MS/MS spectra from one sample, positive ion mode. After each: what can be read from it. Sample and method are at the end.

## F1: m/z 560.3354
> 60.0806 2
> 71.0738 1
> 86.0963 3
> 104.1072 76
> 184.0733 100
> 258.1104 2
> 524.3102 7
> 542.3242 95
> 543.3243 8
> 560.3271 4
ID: Probably LPC 20:4;O, C28H50NO8P, as [M+H]+. Estimated probability 0.80.
Annotated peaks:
  104.1072 C5H14NO+
  184.0733 C5H15NO4P+
  542.3242 C28H49NO7P+ loss of H2O

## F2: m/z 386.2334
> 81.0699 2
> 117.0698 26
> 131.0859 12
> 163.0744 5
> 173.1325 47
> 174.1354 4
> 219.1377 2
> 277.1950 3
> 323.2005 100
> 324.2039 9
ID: [M+NH4]+ of C23H28O4; best candidate, uncertain: CC(C(=O)O)c1ccc(CCCCCc2ccc(C(C)C(=O)O)cc2)cc1. Likely class: Prenol lipids. Estimated probability 0.54.
Ranked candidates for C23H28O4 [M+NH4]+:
  CC(C(=O)O)c1ccc(CCCCCc2ccc(C(C)C(=O)O)cc2)cc1 54%
  2-[4-[7-[4-(carboxymethyl)phenyl]heptyl]phenyl]acetic acid, O=C(O)Cc1ccc(CCCCCCCc2ccc(CC(=O)O)cc2)cc1 9%
  CC(C(=O)O)c1ccc(CC(C)(C)Cc2ccc(C(C)C(=O)O)cc2)cc1 5%
  not listed 32%
Annotated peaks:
  117.0698 C9H9+
  131.0859 C10H11+
  163.0744 C10H11O2+
  173.1325 C13H17+
  323.2005 C22H27O2+ loss of CH5NO2

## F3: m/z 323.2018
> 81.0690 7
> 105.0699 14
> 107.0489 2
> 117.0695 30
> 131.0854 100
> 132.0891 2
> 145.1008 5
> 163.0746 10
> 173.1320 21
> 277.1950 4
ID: Likely formula C22H26O2 ([M+H]+, ion C22H27O2+). Estimated probability 0.70.
Annotated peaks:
  81.0690 C6H9+
  105.0699 C8H9+
  117.0695 C9H9+
  131.0854 C10H11+
  145.1008 C11H13+
  163.0746 C10H11O2+
  173.1320 C13H17+
  277.1950 C21H25+ loss of CH2O2

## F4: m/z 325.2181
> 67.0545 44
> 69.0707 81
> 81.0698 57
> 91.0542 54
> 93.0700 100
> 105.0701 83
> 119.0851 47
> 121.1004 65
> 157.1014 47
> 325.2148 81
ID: Fragments with one fitting formula: 157.1014 C12H13+, 119.0851 C9H11+, 105.0701 C8H9+, 93.0700 C7H9+, 91.0542 C7H7+, 81.0698 C6H9+, 67.0545 C5H7+. Possible markers: 91.0542 (benzyl or tropylium).

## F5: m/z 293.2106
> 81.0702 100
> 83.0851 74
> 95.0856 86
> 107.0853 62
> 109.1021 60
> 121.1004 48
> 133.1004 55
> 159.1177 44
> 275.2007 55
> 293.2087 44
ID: Fragments with one fitting formula: 107.0853 C8H11+, 95.0856 C7H11+, 83.0851 C6H11+, 81.0702 C6H9+.

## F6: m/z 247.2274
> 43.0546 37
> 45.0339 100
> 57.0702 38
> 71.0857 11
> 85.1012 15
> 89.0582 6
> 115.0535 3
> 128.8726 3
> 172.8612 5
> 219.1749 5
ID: Likely 2-(2-decoxyethoxy)ethanol, CCCCCCCCCCOCCOCCO or a close isomer (C14H30O3, [M+H]+). Likely class: Organooxygen compounds. Estimated probability 0.73.
Ranked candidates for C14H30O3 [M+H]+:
  2-(2-decoxyethoxy)ethanol, CCCCCCCCCCOCCOCCO 73%
  not listed 27%
Annotated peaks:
  43.0546 C3H7+
  45.0339 C2H5O+
  57.0702 C4H9+
  71.0857 C5H11+
  85.1012 C6H13+

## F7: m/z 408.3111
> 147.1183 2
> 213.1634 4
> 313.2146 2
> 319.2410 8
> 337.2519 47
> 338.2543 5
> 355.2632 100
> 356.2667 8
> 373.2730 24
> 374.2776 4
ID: Likely 7alpha-hydroxy-3-oxo-5beta-cholan-24-oate, CC(CCC(=O)O)C1CCC2C3C(O)CC4CC(=O)CCC4(C)C3CCC12C or a close isomer (C24H38O4, [M+NH4]+). Likely class: Steroids and steroid derivatives. Estimated probability 0.83.
Ranked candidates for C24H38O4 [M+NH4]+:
  12alpha-hydroxy-3-oxo-5beta-cholan-24-oate, CC(CCC(=O)O)C1CCC2C3CCC4CC(=O)CCC4(C)C3CC(O)C12C 28%
  7alpha-hydroxy-3-oxo-5beta-cholan-24-oate, CC(CCC(=O)O)C1CCC2C3C(O)CC4CC(=O)CCC4(C)C3CCC12C 21%
  CC(CCC(=O)O)C1CCC2C3CC(=O)C4CC(O)CCC4(C)C3CCC12C 3%
  not listed 48%
Annotated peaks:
  213.1634 C16H21+
  319.2410 C24H31+ loss of H11NO4
  337.2519 C24H33O+ loss of H9NO3
  355.2632 C24H35O2+ loss of 2 H2O + NH3
  373.2730 C24H37O3+ loss of H2O + NH3

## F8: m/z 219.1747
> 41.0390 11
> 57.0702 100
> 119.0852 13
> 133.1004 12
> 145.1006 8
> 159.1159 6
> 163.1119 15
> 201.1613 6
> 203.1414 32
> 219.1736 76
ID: [M+H-H2O]+ of C15H24O2; best candidate, uncertain: 3,5-Di-tert-butyl-4-hydroxybenzyl alcohol, CC(C)(C)c1cc(CO)cc(C(C)(C)C)c1O. Estimated probability 0.51.
Ranked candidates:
  3,5-Di-tert-butyl-4-hydroxybenzyl alcohol, CC(C)(C)c1cc(CO)cc(C(C)(C)C)c1O as [M+H-H2O]+ 51%
  C=C1C=C(C(C)(C)C)C(=O)C(C(C)(C)C)=C1 as [M+H]+ 5%
  not listed 44%
Annotated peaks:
  41.0390 C3H5+
  57.0702 C4H9+
  119.0852 C9H11+
  133.1004 C10H13+ loss of C5H10O
  145.1006 C11H13+ loss of C4H10O
  159.1159 C12H15+ loss of C3H8O
  163.1119 C11H15O+ loss of C4H8
  219.1736 C15H23O+ precursor

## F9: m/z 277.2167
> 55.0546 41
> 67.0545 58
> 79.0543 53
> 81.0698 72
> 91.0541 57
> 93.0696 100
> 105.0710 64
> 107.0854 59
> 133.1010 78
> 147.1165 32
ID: Tentatively the lipid FA 17:3;O methyl ester (C18H30O3, [M+H-H2O]+). Estimated probability 0.50.
Annotated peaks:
  55.0546 C4H7+
  67.0545 C5H7+
  79.0543 C6H7+
  81.0698 C6H9+
  91.0541 C7H7+
  93.0696 C7H9+
  107.0854 C8H11+
  133.1010 C10H13+
  147.1165 C11H15+

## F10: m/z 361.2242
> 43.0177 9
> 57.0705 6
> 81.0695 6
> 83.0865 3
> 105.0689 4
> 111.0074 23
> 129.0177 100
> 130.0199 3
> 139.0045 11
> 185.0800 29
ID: Likely Tributyl citrate, CCCCOC(=O)CC(O)(CC(=O)OCCCC)C(=O)OCCCC (C18H32O7, [M+H]+). Likely class: Carboxylic acids and derivatives. Estimated probability 0.76.
Ranked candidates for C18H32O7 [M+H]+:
  Tributyl citrate, CCCCOC(=O)CC(O)(CC(=O)OCCCC)C(=O)OCCCC 76%
  dibutyl 2-(1-butylperoxyethenyl)-2-hydroxybutanedioate, C=C(OOCCCC)C(O)(CC(=O)OCCCC)C(=O)OCCCC 5%
  tris(2-methylpropyl) 2-hydroxypropane-1,2,3-tricarboxylate, CC(C)COC(=O)CC(O)(CC(=O)OCC(C)C)C(=O)OCC(C)C 4%
  not listed 15%
Annotated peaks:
  43.0177 C2H3O+
  57.0705 C4H9+ (piece *CCCC)
  81.0695 C6H9+
  111.0074 C5H3O3+
  129.0177 C5H5O4+
  185.0800 C9H13O4+

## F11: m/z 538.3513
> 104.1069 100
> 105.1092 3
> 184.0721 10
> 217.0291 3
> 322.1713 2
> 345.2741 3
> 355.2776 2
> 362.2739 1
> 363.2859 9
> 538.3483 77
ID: Probably LPC 18:1;O, C26H52NO8P, as [M+H]+. Estimated probability 0.78.
Annotated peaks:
  104.1069 C5H14NO+
  184.0721 C5H15NO4P+
  538.3483 C26H53NO8P+ precursor

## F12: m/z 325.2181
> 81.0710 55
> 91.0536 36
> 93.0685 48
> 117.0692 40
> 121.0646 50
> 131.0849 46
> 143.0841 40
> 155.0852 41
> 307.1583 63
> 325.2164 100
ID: Fragments with one fitting formula: 121.0646 C8H9O+.

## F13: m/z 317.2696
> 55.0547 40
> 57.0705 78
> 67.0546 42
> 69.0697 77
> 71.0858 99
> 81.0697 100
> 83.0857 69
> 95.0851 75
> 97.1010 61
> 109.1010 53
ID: Likely 9,10-Dihydroxystearic acid, CCCCCCCCC(O)C(O)CCCCCCCC(=O)O or a close isomer (C18H36O4, [M+H]+). Likely class: Fatty Acyls. Estimated probability 0.81.
Annotated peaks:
  55.0547 C4H7+
  57.0705 C4H9+
  67.0546 C5H7+
  69.0697 C5H9+
  71.0858 C5H11+
  81.0697 C6H9+
  83.0857 C6H11+
  95.0851 C7H11+
  97.1010 C7H13+
  109.1010 C8H13+

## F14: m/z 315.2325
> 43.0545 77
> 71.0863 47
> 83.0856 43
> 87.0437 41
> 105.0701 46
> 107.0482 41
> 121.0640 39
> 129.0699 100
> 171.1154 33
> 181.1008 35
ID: Best ion formula, uncertain: C21H31O2+. Estimated probability 0.81.
Annotated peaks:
  43.0545 C3H7+
  71.0863 C5H11+
  83.0856 C6H11+
  87.0437 C4H7O2+
  105.0701 C8H9+
  107.0482 C7H7O+
  121.0640 C8H9O+
  129.0699 C10H9+

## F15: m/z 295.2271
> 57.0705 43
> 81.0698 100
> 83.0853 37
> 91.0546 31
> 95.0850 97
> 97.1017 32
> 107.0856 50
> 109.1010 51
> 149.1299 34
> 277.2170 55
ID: Likely formula C18H30O3 ([M+H]+, ion C18H31O3+). Estimated probability 0.84.
Annotated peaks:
  57.0705 C4H9+
  81.0698 C6H9+
  83.0853 C6H11+
  91.0546 C7H7+
  95.0850 C7H11+
  97.1017 C7H13+
  107.0856 C8H11+
  109.1010 C8H13+

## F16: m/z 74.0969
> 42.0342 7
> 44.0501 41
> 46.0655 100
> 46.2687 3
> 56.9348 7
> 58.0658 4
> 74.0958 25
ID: Composition C4H12N+; not identified further. Likely class: Organonitrogen compounds. Estimated probability 1.00.
Annotated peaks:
  44.0501 C2H6N+ loss of C2H6
  46.0655 C2H8N+ loss of C2H4
  74.0958 C4H12N+ precursor

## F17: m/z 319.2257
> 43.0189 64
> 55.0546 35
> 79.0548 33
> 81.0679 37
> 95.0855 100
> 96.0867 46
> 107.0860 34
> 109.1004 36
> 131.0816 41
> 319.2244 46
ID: Fragments with one fitting formula: 95.0855 C7H11+.

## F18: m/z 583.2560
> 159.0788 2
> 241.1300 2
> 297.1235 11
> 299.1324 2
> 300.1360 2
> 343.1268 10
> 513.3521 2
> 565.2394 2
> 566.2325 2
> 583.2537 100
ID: Likely formula C33H34N4O6 ([M+H]+, ion C33H35N4O6+).

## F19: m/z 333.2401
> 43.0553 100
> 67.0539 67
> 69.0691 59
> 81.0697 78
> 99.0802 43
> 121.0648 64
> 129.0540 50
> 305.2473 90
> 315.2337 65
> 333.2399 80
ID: Fragments with one fitting formula: 129.0540 C6H9O3+, 121.0648 C8H9O+, 99.0802 C6H11O+, 81.0697 C6H9+, 67.0539 C5H7+.

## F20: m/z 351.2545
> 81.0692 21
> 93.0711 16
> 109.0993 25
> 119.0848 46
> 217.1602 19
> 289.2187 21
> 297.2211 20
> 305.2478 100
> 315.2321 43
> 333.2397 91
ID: Neutral losses: 2 H2O to 315.2321, CH2O2 to 305.2478, 3 H2O to 297.2211.

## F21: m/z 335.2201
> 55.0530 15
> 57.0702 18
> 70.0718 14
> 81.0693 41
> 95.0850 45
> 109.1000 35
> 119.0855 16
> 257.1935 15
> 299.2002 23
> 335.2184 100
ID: Fragments with one fitting formula: 119.0855 C9H11+, 95.0850 C7H11+, 57.0702 C4H9+.

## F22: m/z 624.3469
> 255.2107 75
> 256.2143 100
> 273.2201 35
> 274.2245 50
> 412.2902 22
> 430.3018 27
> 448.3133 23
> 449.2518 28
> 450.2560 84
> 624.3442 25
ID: Composition C33H51O11+; not identified further. The selected precursor is its M+1 isotope peak.

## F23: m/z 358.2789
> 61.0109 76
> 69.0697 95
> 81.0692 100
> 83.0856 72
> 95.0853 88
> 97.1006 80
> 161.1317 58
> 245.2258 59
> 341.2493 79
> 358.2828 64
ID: Fragments with one fitting formula: 97.1006 C7H13+, 95.0853 C7H11+, 83.0856 C6H11+, 69.0697 C5H9+.

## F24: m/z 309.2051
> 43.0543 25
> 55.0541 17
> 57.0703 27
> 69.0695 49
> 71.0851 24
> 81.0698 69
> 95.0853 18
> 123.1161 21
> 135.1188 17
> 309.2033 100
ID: Fragments with one fitting formula: 95.0853 C7H11+, 81.0698 C6H9+, 71.0851 C5H11+, 69.0695 C5H9+, 55.0541 C4H7+, 43.0543 C3H7+.

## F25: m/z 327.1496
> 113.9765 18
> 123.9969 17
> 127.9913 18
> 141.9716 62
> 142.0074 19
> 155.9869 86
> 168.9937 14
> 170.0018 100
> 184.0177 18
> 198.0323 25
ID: Probably not a sample metabolite as such: iron adduct ion, FeC15H29NO3+. Estimated probability 0.89.

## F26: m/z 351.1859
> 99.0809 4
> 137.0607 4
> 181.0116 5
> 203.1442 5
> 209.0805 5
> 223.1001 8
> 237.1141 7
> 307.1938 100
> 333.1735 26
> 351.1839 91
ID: Candidate ion formulas, none certain: C17H27N4O2S+ 0.32. Neutral losses: H2O to 333.1735.

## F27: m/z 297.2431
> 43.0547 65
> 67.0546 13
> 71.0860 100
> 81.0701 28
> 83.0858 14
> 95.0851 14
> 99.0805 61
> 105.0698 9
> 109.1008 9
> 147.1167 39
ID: Likely formula C18H32O3 ([M+H]+, ion C18H33O3+). Likely class: Fatty Acyls. Estimated probability 0.82.
Annotated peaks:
  43.0547 C3H7+
  67.0546 C5H7+
  71.0860 C5H11+
  81.0701 C6H9+
  83.0858 C6H11+
  95.0851 C7H11+
  99.0805 C6H11O+
  105.0698 C8H9+
  109.1008 C8H13+
  147.1167 C11H15+

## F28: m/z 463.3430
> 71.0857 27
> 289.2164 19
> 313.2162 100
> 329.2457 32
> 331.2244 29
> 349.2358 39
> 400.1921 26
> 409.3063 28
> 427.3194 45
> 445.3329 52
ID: Best ion formula, uncertain: C28H47O5+.

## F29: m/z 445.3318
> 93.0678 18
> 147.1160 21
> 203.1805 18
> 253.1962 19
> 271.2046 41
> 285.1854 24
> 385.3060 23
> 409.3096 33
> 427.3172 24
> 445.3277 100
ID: Neutral losses: 2 H2O to 409.3096.

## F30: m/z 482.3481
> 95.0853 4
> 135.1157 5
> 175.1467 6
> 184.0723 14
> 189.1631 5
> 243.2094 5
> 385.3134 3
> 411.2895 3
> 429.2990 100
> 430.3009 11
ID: Best ion formula, uncertain: C27H48NO6+. Likely class: Steroids and steroid derivatives. Estimated probability 0.67.
Annotated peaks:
  95.0853 C7H11+
  135.1157 C10H15+
  184.0723 C9H12O4+•
  189.1631 C14H21+
  243.2094 C18H27+
  429.2990 C27H41O4+ loss of 2 H2O + NH3

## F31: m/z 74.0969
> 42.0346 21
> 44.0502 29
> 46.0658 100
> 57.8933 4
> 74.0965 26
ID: Composition C4H12N+; not identified further. Likely class: Organonitrogen compounds. Estimated probability 1.00.
Annotated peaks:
  44.0502 C2H6N+ loss of C2H6
  46.0658 C2H8N+ loss of C2H4
  74.0965 C4H12N+ precursor

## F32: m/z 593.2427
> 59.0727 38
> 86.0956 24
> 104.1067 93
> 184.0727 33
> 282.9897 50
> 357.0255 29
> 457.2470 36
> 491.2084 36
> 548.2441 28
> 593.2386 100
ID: Fragments with one fitting formula: 104.1067 C5H14NO+. Possible markers: 104.1067 (choline).

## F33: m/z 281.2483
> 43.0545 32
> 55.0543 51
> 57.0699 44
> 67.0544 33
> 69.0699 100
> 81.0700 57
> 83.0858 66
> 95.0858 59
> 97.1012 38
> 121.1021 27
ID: Composition C18H33O2+; not identified further. Likely class: Fatty Acyls. This scan alone may not settle the call. Estimated probability 0.92.
Annotated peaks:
  43.0545 C3H7+
  55.0543 C4H7+
  57.0699 C4H9+
  67.0544 C5H7+
  69.0699 C5H9+
  81.0700 C6H9+
  83.0858 C6H11+
  95.0858 C7H11+
  97.1012 C7H13+

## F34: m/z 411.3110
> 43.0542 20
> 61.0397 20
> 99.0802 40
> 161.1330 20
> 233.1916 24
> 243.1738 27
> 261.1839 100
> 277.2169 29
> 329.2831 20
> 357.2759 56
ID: Best ion formula, uncertain: C24H43O5+.

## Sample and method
Sample origin: Homo sapiens
MS platform: 6545 Q-TOF LC/MS
Dose: 15 uL injection
Data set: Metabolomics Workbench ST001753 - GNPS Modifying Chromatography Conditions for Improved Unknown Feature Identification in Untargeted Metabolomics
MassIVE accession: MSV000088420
